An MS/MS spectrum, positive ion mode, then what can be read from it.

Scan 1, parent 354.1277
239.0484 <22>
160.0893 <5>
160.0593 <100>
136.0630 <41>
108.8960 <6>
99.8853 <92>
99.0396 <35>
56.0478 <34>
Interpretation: Tentatively Sutezolid, CC(=O)NCC1CN(c2ccc(N3CCSCC3)c(F)c2)C(=O)O1 (C16H20FN3O3S, [M+H]+). Estimated probability 0.61. Retention time: 22 s.
Fragment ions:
56.0478 C3H6N+
160.0593 C7H11FNS+
160.0893 C6H14N3S+
239.0484 C10H11N2O3S+

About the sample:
Source: Antarctic bacteria
Acquired on: Agilent QTOF
Sample: treatment: sodium nitroprusside (SNP); medium: CGA
Title: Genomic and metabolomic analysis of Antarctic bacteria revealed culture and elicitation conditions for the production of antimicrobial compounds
